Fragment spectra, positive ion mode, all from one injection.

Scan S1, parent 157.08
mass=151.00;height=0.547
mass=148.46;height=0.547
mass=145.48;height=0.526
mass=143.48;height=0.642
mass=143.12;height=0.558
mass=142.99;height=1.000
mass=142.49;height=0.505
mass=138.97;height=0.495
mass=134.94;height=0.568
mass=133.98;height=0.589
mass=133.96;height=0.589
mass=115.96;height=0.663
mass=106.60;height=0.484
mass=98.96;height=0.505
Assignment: Tentative composition C6H14NaO3+. The call may need more than this one scan. RT 1.9 min.

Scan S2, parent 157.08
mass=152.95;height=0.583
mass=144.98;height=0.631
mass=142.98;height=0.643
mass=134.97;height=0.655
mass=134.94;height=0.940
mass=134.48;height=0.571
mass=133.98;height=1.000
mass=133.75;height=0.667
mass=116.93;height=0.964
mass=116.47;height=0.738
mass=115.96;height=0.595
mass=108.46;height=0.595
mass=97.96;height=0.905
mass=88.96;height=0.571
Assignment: Tentative composition C6H14NaO3+. The call may need more than this one scan. RT 3.4 min.

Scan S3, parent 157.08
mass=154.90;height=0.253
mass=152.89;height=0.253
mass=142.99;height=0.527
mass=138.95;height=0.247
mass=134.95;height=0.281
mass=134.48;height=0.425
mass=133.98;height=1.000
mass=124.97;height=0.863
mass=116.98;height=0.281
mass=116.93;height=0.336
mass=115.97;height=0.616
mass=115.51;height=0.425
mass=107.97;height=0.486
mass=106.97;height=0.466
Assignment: Tentative composition C6H14NaO3+. The call may need more than this one scan. RT 3.8 min.

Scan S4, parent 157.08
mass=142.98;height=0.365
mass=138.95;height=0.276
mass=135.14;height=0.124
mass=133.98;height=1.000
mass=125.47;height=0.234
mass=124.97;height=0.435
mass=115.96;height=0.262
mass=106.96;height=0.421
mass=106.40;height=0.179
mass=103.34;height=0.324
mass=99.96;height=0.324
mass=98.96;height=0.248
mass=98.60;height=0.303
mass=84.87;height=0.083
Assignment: Tentative composition C6H14NaO3+. The call may need more than this one scan. RT 3.9 min.

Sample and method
Acquired on: maXis
Run details: run type: blank
Title: ICBG Stuffs Upload
